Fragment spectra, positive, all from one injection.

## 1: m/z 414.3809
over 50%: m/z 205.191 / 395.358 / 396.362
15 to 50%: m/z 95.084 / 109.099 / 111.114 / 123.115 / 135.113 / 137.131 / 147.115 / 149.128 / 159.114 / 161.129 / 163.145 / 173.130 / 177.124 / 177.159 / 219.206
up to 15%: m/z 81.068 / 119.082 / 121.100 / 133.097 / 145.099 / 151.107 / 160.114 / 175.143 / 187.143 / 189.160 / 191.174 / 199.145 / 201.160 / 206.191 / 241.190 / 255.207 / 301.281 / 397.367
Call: Tentative composition C29H49O+. What was isolated is the M+1 isotope of that ion. It comes off at 876 s.

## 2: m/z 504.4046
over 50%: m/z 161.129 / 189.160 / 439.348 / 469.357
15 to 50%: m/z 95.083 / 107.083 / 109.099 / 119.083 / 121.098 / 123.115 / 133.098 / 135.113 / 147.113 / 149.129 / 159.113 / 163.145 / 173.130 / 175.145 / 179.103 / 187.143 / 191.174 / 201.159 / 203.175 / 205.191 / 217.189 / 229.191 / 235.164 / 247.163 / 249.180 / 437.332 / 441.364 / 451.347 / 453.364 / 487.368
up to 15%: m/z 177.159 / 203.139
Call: Ion formula C31H54NO4+; adduct and structure open. This scan alone may not settle the call. Some main peaks are unassigned, so the spectrum may be mixed. It comes off at 878 s.

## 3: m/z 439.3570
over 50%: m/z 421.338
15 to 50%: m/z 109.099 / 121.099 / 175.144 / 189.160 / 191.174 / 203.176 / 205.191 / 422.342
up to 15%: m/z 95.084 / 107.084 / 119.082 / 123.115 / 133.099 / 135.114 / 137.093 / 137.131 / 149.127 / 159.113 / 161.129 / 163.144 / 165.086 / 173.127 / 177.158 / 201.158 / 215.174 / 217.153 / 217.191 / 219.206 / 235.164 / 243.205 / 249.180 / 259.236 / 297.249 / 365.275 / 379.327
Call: Ranked ion formulas (unconfirmed): C25H47N2O4+ 0.08. It comes off at 880 s.

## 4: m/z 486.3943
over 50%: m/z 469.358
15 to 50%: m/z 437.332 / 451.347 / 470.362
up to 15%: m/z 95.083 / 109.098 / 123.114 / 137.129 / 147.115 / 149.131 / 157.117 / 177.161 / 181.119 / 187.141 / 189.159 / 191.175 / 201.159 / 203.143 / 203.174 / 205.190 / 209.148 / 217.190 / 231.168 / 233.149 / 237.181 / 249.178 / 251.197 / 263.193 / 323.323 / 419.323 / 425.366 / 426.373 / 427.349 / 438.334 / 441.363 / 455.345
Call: Likely formula C31H48O3 ([M+NH4]+, ion C31H52NO3+). It comes off at 883 s.

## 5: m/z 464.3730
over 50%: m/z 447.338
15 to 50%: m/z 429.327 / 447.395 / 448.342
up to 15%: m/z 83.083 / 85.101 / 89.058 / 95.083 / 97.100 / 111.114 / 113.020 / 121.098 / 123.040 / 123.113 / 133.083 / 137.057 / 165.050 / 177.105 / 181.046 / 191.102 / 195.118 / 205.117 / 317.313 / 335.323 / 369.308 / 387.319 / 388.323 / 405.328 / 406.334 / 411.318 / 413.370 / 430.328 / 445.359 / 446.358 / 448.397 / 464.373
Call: Tentative composition C28H50NO4+. It comes off at 885 s.

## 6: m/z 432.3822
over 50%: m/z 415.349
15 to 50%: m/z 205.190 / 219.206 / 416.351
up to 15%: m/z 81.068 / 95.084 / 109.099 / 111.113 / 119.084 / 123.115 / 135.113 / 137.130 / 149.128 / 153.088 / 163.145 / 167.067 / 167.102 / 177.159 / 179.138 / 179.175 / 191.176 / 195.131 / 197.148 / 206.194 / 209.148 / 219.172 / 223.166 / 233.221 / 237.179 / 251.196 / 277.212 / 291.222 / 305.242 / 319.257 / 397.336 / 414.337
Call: Tentative composition C28H50NO2+. This scan alone may not settle the call. It comes off at 887 s.

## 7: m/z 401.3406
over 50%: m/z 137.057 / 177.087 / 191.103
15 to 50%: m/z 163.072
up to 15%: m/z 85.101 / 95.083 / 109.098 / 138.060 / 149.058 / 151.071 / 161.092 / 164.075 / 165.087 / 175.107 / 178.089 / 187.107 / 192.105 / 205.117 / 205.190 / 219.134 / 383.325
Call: Tentative composition C27H45O2+. This scan alone may not settle the call. Some main peaks are unassigned, so the spectrum may be mixed. It comes off at 891 s.

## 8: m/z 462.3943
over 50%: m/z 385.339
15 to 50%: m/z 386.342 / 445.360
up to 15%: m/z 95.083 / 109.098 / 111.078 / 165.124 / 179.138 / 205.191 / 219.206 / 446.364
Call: Ion formula C29H52NO3+; adduct and structure open. This scan alone may not settle the call. Some main peaks are unassigned, so the spectrum may be mixed. It comes off at 892 s.

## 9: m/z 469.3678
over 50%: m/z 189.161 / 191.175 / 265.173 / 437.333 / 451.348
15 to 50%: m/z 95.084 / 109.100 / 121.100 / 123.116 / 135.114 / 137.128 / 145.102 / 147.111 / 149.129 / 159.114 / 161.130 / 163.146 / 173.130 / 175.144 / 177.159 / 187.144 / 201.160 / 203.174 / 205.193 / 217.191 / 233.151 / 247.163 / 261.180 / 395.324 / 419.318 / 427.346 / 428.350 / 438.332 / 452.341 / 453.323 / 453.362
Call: Ranked ion formulas (unconfirmed): C26H49N2O5+ 0.14. Losses from the precursor: NH3 to 452.341. By mass alone: 147.111 C6H15N2O2+. It comes off at 895 s.

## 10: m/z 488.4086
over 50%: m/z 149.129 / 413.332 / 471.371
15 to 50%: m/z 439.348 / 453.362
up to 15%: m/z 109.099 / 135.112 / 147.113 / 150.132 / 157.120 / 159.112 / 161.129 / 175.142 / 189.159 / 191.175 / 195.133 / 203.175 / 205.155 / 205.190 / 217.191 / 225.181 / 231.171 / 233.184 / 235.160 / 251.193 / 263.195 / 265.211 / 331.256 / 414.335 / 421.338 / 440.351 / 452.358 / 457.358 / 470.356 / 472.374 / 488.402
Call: Tentative composition C31H54NO3+. It comes off at 895 s.

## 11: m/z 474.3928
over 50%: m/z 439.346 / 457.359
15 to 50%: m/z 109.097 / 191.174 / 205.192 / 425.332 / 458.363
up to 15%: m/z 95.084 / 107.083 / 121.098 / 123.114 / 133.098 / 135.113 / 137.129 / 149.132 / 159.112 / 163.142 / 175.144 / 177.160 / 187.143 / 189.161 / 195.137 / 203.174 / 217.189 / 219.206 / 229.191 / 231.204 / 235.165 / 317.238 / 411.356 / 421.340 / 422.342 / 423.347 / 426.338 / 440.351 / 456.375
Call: Likely formula C30H48O3 ([M+NH4]+, ion C30H52NO3+). It comes off at 896 s.

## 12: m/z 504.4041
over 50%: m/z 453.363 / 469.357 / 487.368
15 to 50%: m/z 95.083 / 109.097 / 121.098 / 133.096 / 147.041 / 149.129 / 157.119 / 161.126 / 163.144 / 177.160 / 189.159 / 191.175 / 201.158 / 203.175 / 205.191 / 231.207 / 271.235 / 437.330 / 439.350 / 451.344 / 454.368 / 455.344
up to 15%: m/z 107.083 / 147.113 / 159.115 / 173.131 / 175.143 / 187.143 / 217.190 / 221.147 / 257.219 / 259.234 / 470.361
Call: Ion formula C31H54NO4+; adduct and structure open. Some main peaks are unassigned, so the spectrum may be mixed. It comes off at 899 s.

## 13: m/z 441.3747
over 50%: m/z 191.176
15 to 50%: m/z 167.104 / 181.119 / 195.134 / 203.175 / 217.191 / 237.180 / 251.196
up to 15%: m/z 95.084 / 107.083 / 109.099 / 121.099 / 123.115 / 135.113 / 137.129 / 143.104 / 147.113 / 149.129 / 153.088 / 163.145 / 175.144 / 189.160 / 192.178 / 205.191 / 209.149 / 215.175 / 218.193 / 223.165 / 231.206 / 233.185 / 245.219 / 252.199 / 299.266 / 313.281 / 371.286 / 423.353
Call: Tentative composition C30H49O2+. This scan alone may not settle the call. Some main peaks are unassigned, so the spectrum may be mixed. It comes off at 900 s.

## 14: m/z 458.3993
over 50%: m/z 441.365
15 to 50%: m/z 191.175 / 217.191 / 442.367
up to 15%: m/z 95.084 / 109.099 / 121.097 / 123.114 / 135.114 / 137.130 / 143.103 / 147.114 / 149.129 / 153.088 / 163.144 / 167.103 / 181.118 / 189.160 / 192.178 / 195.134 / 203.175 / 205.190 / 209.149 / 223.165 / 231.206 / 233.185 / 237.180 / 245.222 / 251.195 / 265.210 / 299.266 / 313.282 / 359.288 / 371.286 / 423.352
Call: Ion formula C30H52NO2+; adduct and structure open. This scan alone may not settle the call. Some main peaks are unassigned, so the spectrum may be mixed. It comes off at 901 s.

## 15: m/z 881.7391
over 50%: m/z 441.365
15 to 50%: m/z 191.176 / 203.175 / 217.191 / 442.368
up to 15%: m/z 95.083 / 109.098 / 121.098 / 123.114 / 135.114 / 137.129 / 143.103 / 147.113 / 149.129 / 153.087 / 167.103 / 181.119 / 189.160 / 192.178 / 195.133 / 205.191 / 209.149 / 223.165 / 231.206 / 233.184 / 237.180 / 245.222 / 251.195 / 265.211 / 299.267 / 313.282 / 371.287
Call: Tentative composition C60H97O4+. This scan alone may not settle the call. Some main peaks are unassigned, so the spectrum may be mixed. It comes off at 901 s.

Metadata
Organism or sample type: Euphorbia platyclada
MS platform: Maxis II q-TOF
Preparation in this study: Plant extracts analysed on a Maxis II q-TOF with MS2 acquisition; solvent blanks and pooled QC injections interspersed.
Data set: Various plant parts
MassIVE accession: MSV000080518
